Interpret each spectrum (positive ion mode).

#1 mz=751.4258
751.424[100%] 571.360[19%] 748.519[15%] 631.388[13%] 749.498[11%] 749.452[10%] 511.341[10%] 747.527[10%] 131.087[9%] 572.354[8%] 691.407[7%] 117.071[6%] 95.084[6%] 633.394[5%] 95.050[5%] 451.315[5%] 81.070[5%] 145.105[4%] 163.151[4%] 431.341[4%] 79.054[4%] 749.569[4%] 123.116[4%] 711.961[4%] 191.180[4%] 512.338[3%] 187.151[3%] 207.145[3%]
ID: Mass differences fit C2H4O2 to 691.407, C6H12O6 to 571.360. Fragments with one fitting formula: 123.116 C9H15+, 81.070 C6H9+, 79.054 C6H7+. tR 4.9 min.

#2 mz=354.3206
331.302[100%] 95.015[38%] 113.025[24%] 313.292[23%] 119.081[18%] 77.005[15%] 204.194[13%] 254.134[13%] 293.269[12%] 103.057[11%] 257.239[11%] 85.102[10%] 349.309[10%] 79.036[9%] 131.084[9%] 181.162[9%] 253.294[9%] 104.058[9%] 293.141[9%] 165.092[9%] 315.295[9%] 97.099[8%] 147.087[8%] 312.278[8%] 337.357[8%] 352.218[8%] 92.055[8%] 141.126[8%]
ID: Fragments with one fitting formula: 119.081 C4H11N2O2+. tR 4.9 min.

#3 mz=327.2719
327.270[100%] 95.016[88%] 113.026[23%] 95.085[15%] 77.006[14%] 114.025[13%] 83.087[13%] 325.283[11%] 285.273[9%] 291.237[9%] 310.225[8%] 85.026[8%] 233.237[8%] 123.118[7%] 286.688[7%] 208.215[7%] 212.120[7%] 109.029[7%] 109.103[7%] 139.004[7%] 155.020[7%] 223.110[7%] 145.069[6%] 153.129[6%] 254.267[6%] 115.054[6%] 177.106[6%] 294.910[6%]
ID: Fragments with one fitting formula: 123.118 C9H15+, 115.054 C9H7+, 109.029 C6H5O2+, 95.085 C7H11+. tR 4.9 min.

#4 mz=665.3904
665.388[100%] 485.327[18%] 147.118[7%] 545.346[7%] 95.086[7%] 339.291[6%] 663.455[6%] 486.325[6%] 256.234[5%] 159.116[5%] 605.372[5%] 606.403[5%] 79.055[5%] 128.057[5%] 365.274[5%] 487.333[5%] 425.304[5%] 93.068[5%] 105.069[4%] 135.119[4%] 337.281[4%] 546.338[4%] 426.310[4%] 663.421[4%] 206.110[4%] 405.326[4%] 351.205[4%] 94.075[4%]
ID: Tentative composition C36H57O11+. tR 4.9 min.

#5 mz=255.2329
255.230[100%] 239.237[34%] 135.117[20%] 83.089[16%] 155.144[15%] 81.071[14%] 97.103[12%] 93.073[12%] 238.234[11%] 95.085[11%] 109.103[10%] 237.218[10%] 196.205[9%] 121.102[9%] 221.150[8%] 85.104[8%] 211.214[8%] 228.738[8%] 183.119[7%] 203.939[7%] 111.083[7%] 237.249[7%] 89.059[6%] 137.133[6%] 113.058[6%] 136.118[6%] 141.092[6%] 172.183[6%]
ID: Tentative composition C16H31O2+. tR 4.9 min.

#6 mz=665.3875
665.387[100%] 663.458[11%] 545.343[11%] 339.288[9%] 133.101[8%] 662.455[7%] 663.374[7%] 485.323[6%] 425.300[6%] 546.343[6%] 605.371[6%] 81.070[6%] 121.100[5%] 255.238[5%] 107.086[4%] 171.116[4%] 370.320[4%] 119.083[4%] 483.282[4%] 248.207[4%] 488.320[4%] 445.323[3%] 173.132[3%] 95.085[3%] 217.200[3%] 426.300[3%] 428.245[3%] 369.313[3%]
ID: Tentative composition C36H57O11+. This scan alone may not settle the call. tR 4.9 min.

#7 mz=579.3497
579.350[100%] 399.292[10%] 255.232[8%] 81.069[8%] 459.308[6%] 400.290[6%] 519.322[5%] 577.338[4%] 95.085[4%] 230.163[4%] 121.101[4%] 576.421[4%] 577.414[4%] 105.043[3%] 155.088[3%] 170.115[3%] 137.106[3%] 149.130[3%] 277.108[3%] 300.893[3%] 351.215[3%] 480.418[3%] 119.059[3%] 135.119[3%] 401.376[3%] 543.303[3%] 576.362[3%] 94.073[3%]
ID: Fragments with one fitting formula: 121.101 C9H13+, 95.085 C7H11+, 81.069 C6H9+. tR 4.9 min.

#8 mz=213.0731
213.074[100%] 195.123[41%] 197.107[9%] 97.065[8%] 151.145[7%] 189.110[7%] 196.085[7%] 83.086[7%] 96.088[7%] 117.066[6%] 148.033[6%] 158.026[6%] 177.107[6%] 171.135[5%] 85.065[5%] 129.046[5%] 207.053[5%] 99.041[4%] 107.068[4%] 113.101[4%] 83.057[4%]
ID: Fragments with one fitting formula: 85.065 C5H9O+, 83.086 C6H11+. tR 4.9 min.

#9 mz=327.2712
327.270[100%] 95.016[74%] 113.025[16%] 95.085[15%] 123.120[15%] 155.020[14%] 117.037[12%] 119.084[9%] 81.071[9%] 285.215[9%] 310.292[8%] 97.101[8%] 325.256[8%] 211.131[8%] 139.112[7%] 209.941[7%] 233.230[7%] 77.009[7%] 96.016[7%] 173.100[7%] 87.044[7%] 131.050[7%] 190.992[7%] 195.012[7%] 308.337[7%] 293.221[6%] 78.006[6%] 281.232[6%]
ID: Fragments with one fitting formula: 139.112 C9H15O+, 97.101 C7H13+, 95.085 C7H11+, 87.044 C4H7O2+. tR 4.9 min.

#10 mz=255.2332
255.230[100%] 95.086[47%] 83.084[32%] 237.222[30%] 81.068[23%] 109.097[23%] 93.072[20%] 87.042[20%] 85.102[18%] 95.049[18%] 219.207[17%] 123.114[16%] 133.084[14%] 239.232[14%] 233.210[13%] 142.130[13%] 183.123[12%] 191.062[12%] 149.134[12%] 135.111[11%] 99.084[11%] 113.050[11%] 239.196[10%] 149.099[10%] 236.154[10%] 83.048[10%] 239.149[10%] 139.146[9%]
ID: Tentative composition C16H31O2+. Some main peaks are unassigned, so the spectrum may be mixed. tR 4.9 min.

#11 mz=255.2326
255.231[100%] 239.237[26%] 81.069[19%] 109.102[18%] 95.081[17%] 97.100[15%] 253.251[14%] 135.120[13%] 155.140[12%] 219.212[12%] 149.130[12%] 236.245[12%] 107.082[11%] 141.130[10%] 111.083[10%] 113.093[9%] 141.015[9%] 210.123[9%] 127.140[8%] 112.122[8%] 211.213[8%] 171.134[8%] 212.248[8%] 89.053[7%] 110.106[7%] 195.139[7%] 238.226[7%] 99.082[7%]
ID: Composition C16H31O2+; not identified further. tR 4.9 min.

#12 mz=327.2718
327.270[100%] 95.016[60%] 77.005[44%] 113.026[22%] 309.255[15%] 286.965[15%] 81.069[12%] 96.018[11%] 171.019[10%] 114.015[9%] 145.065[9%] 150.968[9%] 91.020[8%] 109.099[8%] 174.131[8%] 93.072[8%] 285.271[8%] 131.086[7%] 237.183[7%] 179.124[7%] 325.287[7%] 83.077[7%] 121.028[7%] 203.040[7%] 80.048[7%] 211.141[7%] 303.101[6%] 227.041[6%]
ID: Fragments with one fitting formula: 81.069 C6H9+. tR 4.9 min.

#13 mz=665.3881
665.387[100%][C36H57O11+ (precursor)] 485.330[15%][C23H49O10+] 545.348[14%][C32H49O7+] 663.415[12%] 425.304[8%][C28H41O3+] 426.305[7%] 605.366[7%][C34H53O9+] 339.289[7%][C21H39O3+] 157.102[6%][C12H13+] 135.120[4%] 107.086[4%][C8H11+] 131.086[4%][C10H11+] 487.332[4%] 546.349[4%] 109.101[4%][C8H13+] 95.087[3%] 121.101[3%][C9H13+] 147.117[3%][C11H15+] 145.102[3%][C11H13+] 108.082[3%] 662.422[3%] 89.062[3%] 548.362[3%] 662.468[3%] 93.017[3%][C2H5O4+] 606.378[3%][C34H54O9+•] 375.247[3%] 474.320[3%]
ID: Tentative composition C36H57O11+. Estimated probability 0.57. tR 4.9 min.
Chance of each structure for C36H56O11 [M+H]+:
CC(=O)OC1CC2C(=O)OCC3C(CCC4(C)C(C(C)C(OC(C)=O)C(OC(C)=O)C(C)C(C)(C)O)CCC34)C2(C)CC1OC(C)=O 18%
CC(=O)OC1CC2C(=O)OCC3C(CCC4(C)C(C(C)C(OC(C)=O)C(OC(C)=O)C(C)C(C)C)CCC34O)C2(C)CC1OC(C)=O 4%
something else 78%

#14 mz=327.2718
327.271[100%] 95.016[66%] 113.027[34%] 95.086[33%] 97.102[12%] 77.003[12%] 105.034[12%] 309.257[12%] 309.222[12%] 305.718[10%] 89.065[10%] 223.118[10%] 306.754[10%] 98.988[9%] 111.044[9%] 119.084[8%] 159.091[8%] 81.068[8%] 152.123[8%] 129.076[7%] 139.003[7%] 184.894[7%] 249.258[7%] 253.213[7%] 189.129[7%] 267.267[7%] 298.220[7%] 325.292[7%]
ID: Fragments with one fitting formula: 111.044 C6H7O2+, 97.102 C7H13+, 95.086 C7H11+. tR 4.9 min.

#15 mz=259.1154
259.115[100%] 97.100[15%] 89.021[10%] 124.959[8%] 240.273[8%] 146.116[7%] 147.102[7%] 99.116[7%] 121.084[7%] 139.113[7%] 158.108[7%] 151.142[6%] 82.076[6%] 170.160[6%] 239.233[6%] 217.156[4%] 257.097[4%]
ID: Fragments with one fitting formula: 147.102 C7H15O3+, 99.116 C7H15+, 97.100 C7H13+. tR 4.9 min.

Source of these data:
MS platform: maXis
This injection: run type: blank
Data set: AMG 500 09202016
